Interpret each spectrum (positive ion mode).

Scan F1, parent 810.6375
strong (>30%): 146.9820 184.0735 [C5H15NO4P+] 337.2741 [C21H37O3+]
medium (5-30%): 95.0854 [C7H11+] 109.1012 [C8H13+] 121.1013 [C9H13+] 264.2690 [C18H34N+] 339.2897 [C21H39O3+] 365.3050 [C23H41O3+] 376.3943 [C26H50N+] 392.2926 [C20H43NO4P+] 393.3369 [C25H45O3+] 419.3525 [C27H47O3+] 421.3679 [C27H49O3+] 474.3713 [C26H53NO4P+] 605.5431 627.5287 751.5626 [C44H80O7P+ (C3H9N lost)]
What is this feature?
Best ion formula, uncertain: C47H89NO7P+. Confidence 0.59. Retention time: 63.8 min.

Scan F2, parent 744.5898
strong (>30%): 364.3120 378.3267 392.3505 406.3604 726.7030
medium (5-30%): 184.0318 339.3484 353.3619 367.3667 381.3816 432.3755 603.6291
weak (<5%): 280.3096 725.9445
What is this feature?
Best ion formula, uncertain: C42H83NO7P+. A better scan would help confirm this. Retention time: 61.8 min.

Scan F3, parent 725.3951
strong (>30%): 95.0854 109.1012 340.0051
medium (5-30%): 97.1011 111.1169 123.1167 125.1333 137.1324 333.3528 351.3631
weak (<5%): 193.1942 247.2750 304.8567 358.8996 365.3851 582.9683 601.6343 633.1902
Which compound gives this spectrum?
Low-mass fragments fit 137.1324 C10H17+, 123.1167 C9H15+, 111.1169 C8H15+, 109.1012 C8H13+, 97.1011 C7H13+, 95.0854 C7H11+. Retention time: 62.4 min.

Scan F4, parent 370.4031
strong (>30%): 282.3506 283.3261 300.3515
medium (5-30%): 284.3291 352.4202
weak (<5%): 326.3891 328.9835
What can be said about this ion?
The ion is C24H52NO+. A better scan would help confirm this. Some main peaks are unassigned, so the spectrum may be mixed. Retention time: 64.0 min.

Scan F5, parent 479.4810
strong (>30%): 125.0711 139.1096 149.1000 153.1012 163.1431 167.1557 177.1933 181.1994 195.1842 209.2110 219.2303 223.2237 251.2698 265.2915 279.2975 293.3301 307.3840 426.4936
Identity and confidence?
Best ion formula, uncertain: C32H63O2+. A better scan would help confirm this. Some main peaks are unassigned, so the spectrum may be mixed. Retention time: 63.9 min.

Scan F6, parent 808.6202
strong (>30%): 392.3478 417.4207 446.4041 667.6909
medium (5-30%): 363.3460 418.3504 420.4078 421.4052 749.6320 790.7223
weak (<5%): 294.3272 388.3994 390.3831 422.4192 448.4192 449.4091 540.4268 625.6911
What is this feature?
The ion is C47H87NO7P+. A better scan would help confirm this. Retention time: 62.3 min.

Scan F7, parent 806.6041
strong (>30%): 387.2886 [C25H39O3+] 420.3164
medium (5-30%): 446.3538 448.3585 665.6349 762.5967 763.5979 788.6483
weak (<5%): 322.3479 359.2408 361.2787 607.5771 664.6307 681.6362 682.6327
Annotation?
Best ion formula, uncertain: C47H85NO7P+. Confidence 0.74. Retention time: 62.2 min.

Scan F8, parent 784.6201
strong (>30%): 390.2935 446.3521
medium (5-30%): 339.2947 364.2817 395.3823 418.3106 [C29H40NO+] 643.6555 766.6091 [C45H85NO6P+ (H2O lost)]
weak (<5%): 367.3225 392.3049 421.3715 474.3895 724.5480 725.5573 740.6074
Which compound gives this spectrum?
Likely formula C45H86NO7P ([M+H]+, ion C45H87NO7P+). Likely class: Glycerophospholipids. Confidence 0.75. Retention time: 63.0 min.

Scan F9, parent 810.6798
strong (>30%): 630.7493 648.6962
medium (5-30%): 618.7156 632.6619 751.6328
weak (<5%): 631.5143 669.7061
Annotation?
Best ion formula, uncertain: C48H92NO8+. Some main peaks are unassigned, so the spectrum may be mixed. Retention time: 62.7 min.

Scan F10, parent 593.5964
strong (>30%): 310.3108 [C20H40NO+] 327.3376 [C20H43N2O+]
medium (5-30%): 309.3275 [C20H41N2+] 311.3143
weak (<5%): 328.3412 593.5997 [precursor]
What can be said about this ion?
[M+H]+ of C38H76N2O2; probably CCCCCCCCCCCCCCCCCC(=O)NCCNC(=O)CCCCCCCCCCCCCCCCC or a near isomer. Confidence 0.75. Retention time: 62.8 min.
Chance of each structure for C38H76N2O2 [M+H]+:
  CCCCCCCCCCCCCCCCCC(=O)NCCNC(=O)CCCCCCCCCCCCCCCCC 75%
  other 25%

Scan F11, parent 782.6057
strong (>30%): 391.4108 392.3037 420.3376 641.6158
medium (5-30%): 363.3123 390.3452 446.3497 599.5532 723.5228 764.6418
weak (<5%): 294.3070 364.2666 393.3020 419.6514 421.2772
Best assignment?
The ion is C45H85NO7P+. A better scan would help confirm this. Retention time: 62.1 min.

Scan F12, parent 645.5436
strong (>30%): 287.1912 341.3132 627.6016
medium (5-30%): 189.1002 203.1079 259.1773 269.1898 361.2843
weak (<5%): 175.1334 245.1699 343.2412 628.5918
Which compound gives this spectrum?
Best ion formula, uncertain: C41H73O5+. A better scan would help confirm this. Some main peaks are unassigned, so the spectrum may be mixed. Retention time: 62.0 min.

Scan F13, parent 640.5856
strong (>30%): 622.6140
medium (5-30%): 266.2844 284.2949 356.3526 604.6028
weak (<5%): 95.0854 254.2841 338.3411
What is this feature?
The ion is C39H78NO5+. Some main peaks are unassigned, so the spectrum may be mixed. Retention time: 63.5 min.

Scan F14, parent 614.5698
strong (>30%): 264.2686 [C18H34N+] 292.2997 [C20H38N+] 551.5963
medium (5-30%): 95.0858 [C7H11+] 104.9100 121.8723 143.9359 233.1194 254.0590 274.0944 281.8737 313.2754 341.3023 385.3861 419.4853 489.7160 536.9145 558.4045
Best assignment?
The ion is C37H76NO5+. A better scan would help confirm this. Confidence 0.95. Retention time: 63.3 min.

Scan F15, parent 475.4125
strong (>30%): 95.0855 [C7H11+] 109.1010 [C8H13+] 123.1168 [C9H15+] 149.0234 376.3937 377.3978 475.4121 [precursor]
medium (5-30%): 97.1008 [C7H13+] 111.0801 [C7H11O+] 111.1172 [C8H15+] 121.1011 [C9H13+] 135.0819 135.1175 [C10H15+] 137.1332 [C10H17+] 139.1129 307.1106 424.7936 456.4496
What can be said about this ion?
Best ion formula, uncertain: C31H55O3+. A better scan would help confirm this. Confidence 0.78. Retention time: 62.4 min.

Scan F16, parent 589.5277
strong (>30%): 95.0855 [C7H11+] 97.1010 [C7H13+] 109.1011 [C8H13+] 111.1173 [C8H15+] 121.1013 [C9H13+] 123.1168 [C9H15+] 135.1165 [C10H15+] 136.8828 137.1328 [C10H17+] 296.3335 306.2799 [C20H36NO+] 307.2970 308.2955 [C20H38NO+] 431.0721 571.5399
medium (5-30%): 422.7905 450.3185 571.4846
What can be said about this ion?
Best ion formula, uncertain: C37H69N2O3+. Another ion of the same compound would help confirm this. Confidence 0.50. Retention time: 62.4 min.

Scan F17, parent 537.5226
strong (>30%): 95.0854 [C7H11+] 239.2371 [C16H31O+] 537.5259 [precursor]
medium (5-30%): 97.1011 [C7H13+] 99.1168 [C7H15+] 109.1012 [C8H13+] 111.1170 [C8H15+] 113.1324 [C8H17+] 123.1168 [C9H15+] 137.1326 [C10H17+] 151.1479 [C11H19+] 221.2264 [C16H29+] 257.2476 [C16H33O2+] 282.2794 297.2790 [C19H37O2+]
weak (<5%): 125.1327 [C9H17+] 127.1481 [C9H19+] 299.3058
Identity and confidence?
Best ion formula, uncertain: C35H69O3+. Another ion of the same compound would help confirm this. Confidence 0.62. Retention time: 63.4 min.

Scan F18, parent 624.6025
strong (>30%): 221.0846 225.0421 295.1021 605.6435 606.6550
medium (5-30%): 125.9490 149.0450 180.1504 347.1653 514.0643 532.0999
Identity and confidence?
Likely siloxane background ion. A better scan would help confirm this. Confidence 0.93. Retention time: 61.8 min.

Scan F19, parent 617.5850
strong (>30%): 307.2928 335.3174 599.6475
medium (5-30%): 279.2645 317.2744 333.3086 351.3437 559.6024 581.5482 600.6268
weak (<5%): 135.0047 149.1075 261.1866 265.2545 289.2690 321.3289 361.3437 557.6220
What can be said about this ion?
Best ion formula, uncertain: C41H77O3+. A better scan would help confirm this. Retention time: 63.2 min.

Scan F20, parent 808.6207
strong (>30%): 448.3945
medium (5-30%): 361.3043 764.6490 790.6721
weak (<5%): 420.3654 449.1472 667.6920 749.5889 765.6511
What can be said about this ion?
The ion is C47H87NO7P+. A better scan would help confirm this. Retention time: 63.5 min.

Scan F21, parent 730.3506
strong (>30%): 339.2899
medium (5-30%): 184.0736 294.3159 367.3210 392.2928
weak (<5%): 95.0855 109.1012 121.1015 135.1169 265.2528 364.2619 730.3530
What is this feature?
Tentative formulas, best first: C49H48NO5+ (100% of fragment height). Retention time: 62.5 min.

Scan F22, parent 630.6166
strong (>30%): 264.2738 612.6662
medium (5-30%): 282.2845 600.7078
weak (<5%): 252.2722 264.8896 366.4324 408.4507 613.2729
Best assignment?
Best ion formula, uncertain: C42H80NO2+. Some main peaks are unassigned, so the spectrum may be mixed. Retention time: 63.8 min.

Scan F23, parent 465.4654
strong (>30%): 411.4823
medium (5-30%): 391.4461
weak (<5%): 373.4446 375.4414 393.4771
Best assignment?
Best ion formula, uncertain: C31H61O2+. Another ion of the same compound would help confirm this. Some main peaks are unassigned, so the spectrum may be mixed. Retention time: 62.7 min.

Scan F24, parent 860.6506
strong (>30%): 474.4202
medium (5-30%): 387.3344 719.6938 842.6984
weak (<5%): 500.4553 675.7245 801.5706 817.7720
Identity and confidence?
The ion is C51H91NO7P+. A better scan would help confirm this. Confidence 0.91. Retention time: 63.8 min.

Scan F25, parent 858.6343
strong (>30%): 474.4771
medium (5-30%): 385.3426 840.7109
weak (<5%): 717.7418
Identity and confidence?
The ion is C51H89NO7P+. A better scan would help confirm this. Retention time: 63.0 min.

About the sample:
Species: Homo sapiens
Acquired on: LTQ Orbitrap Velos
This injection: treatment: mock infection; method: lipidomics, positive mode; time: 12 hours; material: Calu-3 2B4 cells
Study: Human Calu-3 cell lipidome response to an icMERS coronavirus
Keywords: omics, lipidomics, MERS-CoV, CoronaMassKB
